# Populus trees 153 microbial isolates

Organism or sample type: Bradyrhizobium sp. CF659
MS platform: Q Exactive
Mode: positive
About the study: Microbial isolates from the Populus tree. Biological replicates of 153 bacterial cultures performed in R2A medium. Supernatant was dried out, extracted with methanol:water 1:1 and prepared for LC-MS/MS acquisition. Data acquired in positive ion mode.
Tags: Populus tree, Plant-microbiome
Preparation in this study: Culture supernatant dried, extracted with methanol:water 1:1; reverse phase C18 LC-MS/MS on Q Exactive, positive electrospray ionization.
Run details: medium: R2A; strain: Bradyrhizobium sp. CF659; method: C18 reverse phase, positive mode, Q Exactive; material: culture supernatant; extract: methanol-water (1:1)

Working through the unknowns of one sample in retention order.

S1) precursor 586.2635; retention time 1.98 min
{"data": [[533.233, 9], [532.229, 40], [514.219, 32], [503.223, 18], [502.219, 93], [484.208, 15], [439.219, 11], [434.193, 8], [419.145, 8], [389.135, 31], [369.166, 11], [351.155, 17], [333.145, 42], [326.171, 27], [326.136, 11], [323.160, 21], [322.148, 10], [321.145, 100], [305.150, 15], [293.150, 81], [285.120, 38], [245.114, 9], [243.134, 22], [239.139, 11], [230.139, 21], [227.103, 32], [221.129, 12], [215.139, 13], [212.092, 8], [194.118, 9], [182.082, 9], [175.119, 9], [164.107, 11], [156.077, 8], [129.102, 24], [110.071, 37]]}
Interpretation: By mass alone: 164.107 C10H14NO+, 156.077 C6H10N3O2+, 110.071 C5H8N3+. Commonly read as 110.071 (histidine immonium), though other structures fit.

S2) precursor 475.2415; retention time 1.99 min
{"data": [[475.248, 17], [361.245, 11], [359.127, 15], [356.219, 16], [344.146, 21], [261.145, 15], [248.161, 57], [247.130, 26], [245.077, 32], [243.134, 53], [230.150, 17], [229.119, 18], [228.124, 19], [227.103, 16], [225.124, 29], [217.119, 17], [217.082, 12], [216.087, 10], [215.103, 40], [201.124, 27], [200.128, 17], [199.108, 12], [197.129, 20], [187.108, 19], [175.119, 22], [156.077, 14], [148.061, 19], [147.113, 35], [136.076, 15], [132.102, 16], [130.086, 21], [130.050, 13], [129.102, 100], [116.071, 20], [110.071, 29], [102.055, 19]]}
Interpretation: Likely formula C20H34N4O9 ([M+H]+, ion C20H35N4O9+). A better scan would help confirm this.
Peak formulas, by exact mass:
  102.055 C4H8NO2+
  110.071 C5H8N3+
  116.071 C5H10NO2+
  130.050 C5H8NO3+
  130.086 C6H12NO2+
  132.102 C6H14NO2+
  136.076 C8H10NO+
  147.113 C6H15N2O2+
  148.061 C5H10NO4+
  156.077 C6H10N3O2+
  175.119 C6H15N4O2+
  187.108 C8H15N2O3+
  197.129 C10H17N2O2+
  199.108 C9H15N2O3+
  200.128 C10H18NO3+
  201.124 C9H17N2O3+
  215.103 C9H15N2O4+
  216.087 C9H14NO5+
  217.082 C8H13N2O5+
  217.119 C9H17N2O4+
  225.124 C11H17N2O3+
  227.103 C10H15N2O4+
  228.124 C11H18NO4+
  229.119 C10H17N2O4+
  230.150 C10H20N3O3+
  243.134 C11H19N2O4+
  245.077 C9H13N2O6+
  247.130 C10H19N2O5+
  248.161 C10H22N3O4+
  261.145 C11H21N2O5+
  344.146 C14H22N3O7+
  356.219 C17H30N3O5+
  361.245 C16H33N4O5+

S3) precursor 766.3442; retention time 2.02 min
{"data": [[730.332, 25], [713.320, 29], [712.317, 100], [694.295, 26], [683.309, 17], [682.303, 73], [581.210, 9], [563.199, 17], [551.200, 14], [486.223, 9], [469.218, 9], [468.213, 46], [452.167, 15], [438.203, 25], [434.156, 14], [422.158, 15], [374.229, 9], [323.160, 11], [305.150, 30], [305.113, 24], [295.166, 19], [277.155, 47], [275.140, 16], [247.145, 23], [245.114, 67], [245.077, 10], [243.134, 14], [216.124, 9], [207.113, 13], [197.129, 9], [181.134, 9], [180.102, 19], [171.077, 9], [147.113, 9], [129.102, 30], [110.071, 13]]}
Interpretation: By mass alone: 171.077 C7H11N2O3+, 147.113 C6H15N2O2+, 110.071 C5H8N3+.

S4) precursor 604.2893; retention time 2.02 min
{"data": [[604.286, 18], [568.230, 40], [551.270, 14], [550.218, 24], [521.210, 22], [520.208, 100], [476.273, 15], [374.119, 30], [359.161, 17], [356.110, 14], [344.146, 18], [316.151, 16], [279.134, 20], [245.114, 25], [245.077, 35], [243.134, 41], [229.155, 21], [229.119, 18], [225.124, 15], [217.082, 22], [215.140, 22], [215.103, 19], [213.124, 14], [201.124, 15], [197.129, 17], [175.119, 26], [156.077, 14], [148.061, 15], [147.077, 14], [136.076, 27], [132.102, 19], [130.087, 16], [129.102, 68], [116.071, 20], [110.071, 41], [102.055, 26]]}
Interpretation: By mass alone: 156.077 C6H10N3O2+, 147.077 C5H11N2O3+, 136.076 C8H10NO+, 132.102 C6H14NO2+, 130.087 C6H12NO2+, 116.071 C5H10NO2+, 110.071 C5H8N3+, 102.055 C4H8NO2+. Commonly read as 136.076 (tyrosine immonium), 110.071 (histidine immonium), though other structures fit.

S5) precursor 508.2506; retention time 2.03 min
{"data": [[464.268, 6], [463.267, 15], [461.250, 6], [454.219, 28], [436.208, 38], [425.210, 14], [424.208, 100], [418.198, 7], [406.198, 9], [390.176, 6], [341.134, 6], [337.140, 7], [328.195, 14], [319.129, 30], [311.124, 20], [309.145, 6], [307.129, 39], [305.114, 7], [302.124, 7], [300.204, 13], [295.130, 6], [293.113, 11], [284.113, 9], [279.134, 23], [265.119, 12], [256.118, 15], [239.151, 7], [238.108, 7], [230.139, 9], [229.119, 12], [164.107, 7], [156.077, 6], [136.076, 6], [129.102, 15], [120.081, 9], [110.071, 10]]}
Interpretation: Neutral losses: 3 H2O to 454.219. By mass alone: 164.107 C10H14NO+, 156.077 C6H10N3O2+, 136.076 C8H10NO+, 110.071 C5H8N3+.

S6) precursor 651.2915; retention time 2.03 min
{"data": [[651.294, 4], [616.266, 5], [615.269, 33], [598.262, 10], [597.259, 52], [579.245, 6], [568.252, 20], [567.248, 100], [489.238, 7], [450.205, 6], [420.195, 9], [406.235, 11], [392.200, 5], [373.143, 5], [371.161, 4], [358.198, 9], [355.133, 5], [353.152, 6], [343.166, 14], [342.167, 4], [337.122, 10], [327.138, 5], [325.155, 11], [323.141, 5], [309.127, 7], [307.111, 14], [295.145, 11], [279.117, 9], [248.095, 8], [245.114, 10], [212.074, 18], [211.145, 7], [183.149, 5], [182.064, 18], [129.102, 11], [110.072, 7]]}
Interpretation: Likely formula C27H46N4O12S ([M+H]+, ion C27H47N4O12S+).
Peak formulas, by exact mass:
  110.072 C5H8N3+
  182.064 C9H12NOS+
  183.149 C10H19N2O+
  211.145 C11H19N2O2+
  212.074 C10H14NO2S+
  245.114 C10H17N2O5+
  248.095 C10H18NO4S+
  342.167 C15H24N3O6+
  353.152 C17H25N2O4S+
  358.198 C16H28N3O6+
  373.143 C16H25N2O6S+
  392.200 C20H30N3O3S+
  406.235 C21H32N3O5+
  489.238 C21H37N4O7S+
  597.259 C27H41N4O9S+ (3 H2O lost)
  615.269 C27H43N4O10S+ (2 H2O lost)
  651.294 C27H47N4O12S+ precursor

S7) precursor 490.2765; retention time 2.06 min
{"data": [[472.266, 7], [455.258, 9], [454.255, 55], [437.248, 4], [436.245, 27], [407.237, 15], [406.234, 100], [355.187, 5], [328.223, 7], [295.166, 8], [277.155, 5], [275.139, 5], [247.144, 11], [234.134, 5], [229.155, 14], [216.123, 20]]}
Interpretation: Likely formula C22H39N3O9 ([M+H]+, ion C22H40N3O9+).
Peak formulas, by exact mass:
  216.123 C10H18NO4+
  229.155 C11H21N2O3+
  234.134 C10H20NO5+
  247.144 C14H19N2O2+
  295.166 C15H23N2O4+
  328.223 C16H30N3O4+
  355.187 C17H27N2O6+
  406.234 C21H32N3O5+ (CH8O4 lost)
  436.245 C22H34N3O6+ (3 H2O lost)
  454.255 C22H36N3O7+ (2 H2O lost)
  472.266 C22H38N3O8+ (H2O lost)

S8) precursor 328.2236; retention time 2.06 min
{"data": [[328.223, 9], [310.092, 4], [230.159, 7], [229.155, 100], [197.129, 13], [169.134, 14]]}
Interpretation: [M+H]+ of C16H29N3O4; a weak lead is Diprotin B, CC(C)CC(NC(=O)C1CCCN1C(=O)C(N)C(C)C)C(=O)O or something close to it. Likely class: Carboxylic acids and derivatives.
Candidates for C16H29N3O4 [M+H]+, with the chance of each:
  Diprotin B, CC(C)CC(NC(=O)C1CCCN1C(=O)C(N)C(C)C)C(=O)O 40%
  CCC(C)C(NC(=O)C1CCCN1C(=O)C(N)C(C)C)C(=O)O 31%
  other 29%
Peak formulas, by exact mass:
  169.134 C9H17N2O+
  197.129 C10H17N2O2+
  229.155 C11H21N2O3+ (C5H9NO lost)
  328.223 C16H30N3O4+ precursor

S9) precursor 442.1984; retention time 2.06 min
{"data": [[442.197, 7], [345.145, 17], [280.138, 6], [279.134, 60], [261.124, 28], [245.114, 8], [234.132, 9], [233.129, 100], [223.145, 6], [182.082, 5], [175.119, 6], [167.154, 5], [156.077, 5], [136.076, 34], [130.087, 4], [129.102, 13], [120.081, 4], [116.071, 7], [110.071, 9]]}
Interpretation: [M+H]+ of C23H27N3O6; a weak lead is Pro-Tyr-Tyr, O=C(O)C(Cc1ccc(O)cc1)NC(=O)C(Cc1ccc(O)cc1)NC(=O)C1CCCN1 or something close to it. Likely class: Polypeptides.
Candidates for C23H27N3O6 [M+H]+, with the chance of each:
  Pro-Tyr-Tyr, O=C(O)C(Cc1ccc(O)cc1)NC(=O)C(Cc1ccc(O)cc1)NC(=O)C1CCCN1 38%
  other 62%
Peak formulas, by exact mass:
  110.071 C5H8N3+
  116.071 C5H10NO2+
  130.087 C6H12NO2+
  136.076 C8H10NO+
  156.077 C6H10N3O2+
  167.154 C10H19N2+
  182.082 C9H12NO3+
  223.145 C12H19N2O2+
  233.129 C13H17N2O2+
  245.114 C10H17N2O5+
  261.124 C14H17N2O3+
  279.134 C14H19N2O4+
  345.145 C18H21N2O5+ (C5H7NO lost)
  442.197 C23H28N3O6+ precursor

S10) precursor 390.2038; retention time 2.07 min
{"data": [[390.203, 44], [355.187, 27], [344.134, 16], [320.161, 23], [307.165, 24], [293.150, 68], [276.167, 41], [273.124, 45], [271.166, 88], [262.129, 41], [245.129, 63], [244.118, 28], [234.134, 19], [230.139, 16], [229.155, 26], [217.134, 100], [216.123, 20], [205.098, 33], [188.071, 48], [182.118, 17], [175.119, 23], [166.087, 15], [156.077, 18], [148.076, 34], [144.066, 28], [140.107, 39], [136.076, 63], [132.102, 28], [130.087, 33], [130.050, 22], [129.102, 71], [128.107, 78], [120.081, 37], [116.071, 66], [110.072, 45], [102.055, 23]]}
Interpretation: Likely formula C20H27N3O5 ([M+H]+, ion C20H28N3O5+). A better scan would help confirm this.
Peak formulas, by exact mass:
  102.055 C4H8NO2+
  110.072 C5H8N3+
  116.071 C5H10NO2+
  128.107 C7H14NO+
  130.050 C5H8NO3+
  130.087 C6H12NO2+
  132.102 C6H14NO2+
  136.076 C8H10NO+
  140.107 C8H14NO+
  144.066 C6H10NO3+
  148.076 C9H10NO+
  156.077 C6H10N3O2+
  166.087 C9H12NO2+
  182.118 C10H16NO2+
  188.071 C11H10NO2+
  205.098 C11H13N2O2+
  216.123 C10H18NO4+
  217.134 C13H17N2O+
  229.155 C11H21N2O3+
  230.139 C11H20NO4+
  234.134 C10H20NO5+
  244.118 C11H18NO5+
  245.129 C14H17N2O2+
  271.166 C13H23N2O4+
  273.124 C15H17N2O3+
  293.150 C15H21N2O4+ (C5H7NO lost)
  307.165 C16H23N2O4+ (C4H5NO lost)
  320.161 C16H22N3O4+ (C4H6O lost)
  390.203 C20H28N3O5+ precursor

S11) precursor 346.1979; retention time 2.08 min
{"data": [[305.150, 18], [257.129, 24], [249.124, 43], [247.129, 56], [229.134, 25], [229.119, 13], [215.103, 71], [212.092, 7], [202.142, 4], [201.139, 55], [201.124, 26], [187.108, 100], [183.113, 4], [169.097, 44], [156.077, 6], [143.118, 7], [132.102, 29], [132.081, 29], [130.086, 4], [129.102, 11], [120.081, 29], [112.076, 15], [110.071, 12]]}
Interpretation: [M+H]+ of C15H27N3O6; a weak lead is Ile-Asp-Val, CCC(C)C(N)C(=O)NC(CC(=O)O)C(=O)NC(C(=O)O)C(C)C or something close to it. Likely class: Polypeptides.
Peak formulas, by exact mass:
  110.071 C5H8N3+
  112.076 C6H10NO+
  130.086 C6H12NO2+
  132.081 C9H10N+
  132.102 C6H14NO2+
  143.118 C7H15N2O+
  156.077 C6H10N3O2+
  169.097 C8H13N2O2+
  183.113 C9H15N2O2+
  187.108 C8H15N2O3+
  201.124 C9H17N2O3+
  201.139 C13H17N2+
  212.092 C10H14NO4+
  215.103 C9H15N2O4+
  229.119 C10H17N2O4+
  229.134 C14H17N2O+
  247.129 C10H19N2O5+ (C5H9NO lost)
  249.124 C13H17N2O3+ (C2H11NO3 lost)
  257.129 C15H17N2O2+ (H11NO4 lost)

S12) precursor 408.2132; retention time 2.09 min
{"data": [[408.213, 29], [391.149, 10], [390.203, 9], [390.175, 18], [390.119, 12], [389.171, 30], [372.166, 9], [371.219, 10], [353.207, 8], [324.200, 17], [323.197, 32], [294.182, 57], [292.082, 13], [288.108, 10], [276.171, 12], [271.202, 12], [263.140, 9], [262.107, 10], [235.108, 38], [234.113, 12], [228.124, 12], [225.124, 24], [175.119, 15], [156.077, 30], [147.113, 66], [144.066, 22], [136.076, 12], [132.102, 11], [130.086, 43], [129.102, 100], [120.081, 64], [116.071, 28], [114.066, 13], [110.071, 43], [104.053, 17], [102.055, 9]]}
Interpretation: Likely formula C20H29N3O6 ([M+H]+, ion C20H30N3O6+).
Peak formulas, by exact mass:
  102.055 C4H8NO2+
  110.071 C5H8N3+
  114.066 C4H8N3O+
  116.071 C5H10NO2+
  130.086 C6H12NO2+
  132.102 C6H14NO2+
  136.076 C8H10NO+
  144.066 C6H10NO3+
  147.113 C6H15N2O2+
  156.077 C6H10N3O2+
  225.124 C11H17N2O3+
  228.124 C11H18NO4+
  234.113 C13H16NO3+
  235.108 C12H15N2O3+
  262.107 C14H16NO4+
  263.140 C14H19N2O3+
  271.202 C14H27N2O3+
  276.171 C15H22N3O2+
  292.082 C14H14NO6+
  294.182 C15H24N3O3+
  323.197 C17H27N2O4+ (C3H3NO2 lost)
  353.207 C18H29N2O5+ (C2HNO lost)
  390.203 C20H28N3O5+ (H2O lost)
  408.213 C20H30N3O6+ precursor

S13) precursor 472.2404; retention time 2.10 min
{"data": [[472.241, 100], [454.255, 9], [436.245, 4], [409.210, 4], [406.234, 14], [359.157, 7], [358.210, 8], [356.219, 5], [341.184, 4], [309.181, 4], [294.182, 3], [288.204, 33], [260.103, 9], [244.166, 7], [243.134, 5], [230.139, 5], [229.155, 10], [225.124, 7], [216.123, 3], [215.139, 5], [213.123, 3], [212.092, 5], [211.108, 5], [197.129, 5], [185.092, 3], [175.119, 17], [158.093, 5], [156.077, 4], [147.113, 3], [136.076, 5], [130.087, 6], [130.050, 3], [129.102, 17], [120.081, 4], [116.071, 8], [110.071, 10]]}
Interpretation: Tentative composition C20H34N5O8+. A better scan would help confirm this.
Peak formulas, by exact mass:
  110.071 C5H8N3+
  116.071 C5H10NO2+
  130.050 C5H8NO3+
  130.087 C6H12NO2+
  136.076 C8H10NO+
  147.113 C6H15N2O2+
  156.077 C6H10N3O2+
  158.093 C6H12N3O2+
  175.119 C6H15N4O2+
  185.092 C8H13N2O3+
  197.129 C10H17N2O2+
  211.108 C10H15N2O3+
  213.123 C10H17N2O3+
  215.139 C10H19N2O3+
  216.123 C10H18NO4+
  225.124 C11H17N2O3+
  229.155 C11H21N2O3+
  243.134 C11H19N2O4+
  244.166 C11H22N3O3+
  260.103 C15H16O4+•
  288.204 C12H26N5O3+
  294.182 C15H24N3O3+
  309.181 C16H25N2O4+
  356.219 C17H30N3O5+
  358.210 C15H28N5O5+
  359.157 C14H23N4O7+
  409.210 C19H29N4O6+ (CH5NO2 lost)
  472.241 C20H34N5O8+ precursor

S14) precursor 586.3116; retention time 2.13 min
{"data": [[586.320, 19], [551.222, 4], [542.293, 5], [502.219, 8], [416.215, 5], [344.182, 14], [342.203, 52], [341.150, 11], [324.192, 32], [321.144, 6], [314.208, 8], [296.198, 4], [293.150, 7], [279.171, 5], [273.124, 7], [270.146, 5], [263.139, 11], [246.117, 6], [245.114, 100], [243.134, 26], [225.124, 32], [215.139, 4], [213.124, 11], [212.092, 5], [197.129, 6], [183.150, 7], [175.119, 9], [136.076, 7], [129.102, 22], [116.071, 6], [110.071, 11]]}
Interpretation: Tentative composition C26H44N5O10+. A better scan would help confirm this.
Peak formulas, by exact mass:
  110.071 C5H8N3+
  116.071 C5H10NO2+
  136.076 C8H10NO+
  175.119 C6H15N4O2+
  183.150 C10H19N2O+
  197.129 C10H17N2O2+
  212.092 C10H14NO4+
  213.124 C10H17N2O3+
  215.139 C10H19N2O3+
  225.124 C11H17N2O3+
  243.134 C11H19N2O4+
  245.114 C10H17N2O5+
  263.139 C14H19N2O3+
  270.146 C12H20N3O4+
  273.124 C15H17N2O3+
  279.171 C15H23N2O3+
  293.150 C15H21N2O4+
  296.198 C15H26N3O3+
  314.208 C15H28N3O4+
  321.144 C16H21N2O5+
  324.192 C16H26N3O4+
  342.203 C16H28N3O5+
  344.182 C15H26N3O6+
  416.215 C17H30N5O7+

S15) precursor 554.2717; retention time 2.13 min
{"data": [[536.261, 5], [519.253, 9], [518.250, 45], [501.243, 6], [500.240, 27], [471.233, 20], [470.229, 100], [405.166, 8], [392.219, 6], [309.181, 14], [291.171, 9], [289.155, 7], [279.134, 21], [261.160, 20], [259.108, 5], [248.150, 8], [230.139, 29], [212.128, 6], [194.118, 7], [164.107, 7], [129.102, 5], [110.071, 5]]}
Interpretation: Neutral losses: 2 H2O to 518.250, 3 H2O to 500.240. Candidate ion formulas, none certain: C26H40N3O10+ (score 0.59, explains 96%). Top candidate: [M+H]+ of C26H39N3O10. Assuming C26H40N3O10+: peaks explained: 536.261 C26H38N3O9+, 518.250 C26H36N3O8+, 500.240 C26H34N3O7+, 470.229 C25H32N3O6+, 405.166 C20H25N2O7+, 392.219 C20H30N3O5+, 309.181 C16H25N2O4+, 291.171 C16H23N2O3+, 289.155 C16H21N2O3+, 279.134 C14H19N2O4+, 261.160 C15H21N2O2+, 259.108 C14H15N2O3+, 248.150 C11H22NO5+, 230.139 C11H20NO4+, 212.128 C11H18NO3+, 194.118 C11H16NO2+, 164.107 C10H14NO+, 110.071 C5H8N3+.

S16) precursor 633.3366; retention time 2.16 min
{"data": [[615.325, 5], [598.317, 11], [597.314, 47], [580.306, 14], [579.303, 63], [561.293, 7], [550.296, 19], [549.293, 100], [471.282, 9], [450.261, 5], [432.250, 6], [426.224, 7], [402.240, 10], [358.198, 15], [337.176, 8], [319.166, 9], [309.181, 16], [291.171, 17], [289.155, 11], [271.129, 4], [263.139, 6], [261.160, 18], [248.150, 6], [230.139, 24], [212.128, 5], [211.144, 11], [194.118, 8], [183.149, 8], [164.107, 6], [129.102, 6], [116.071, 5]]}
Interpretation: Neutral losses: 2 H2O to 597.314, 3 H2O to 579.303. By mass alone: 164.107 C10H14NO+, 116.071 C5H10NO2+.
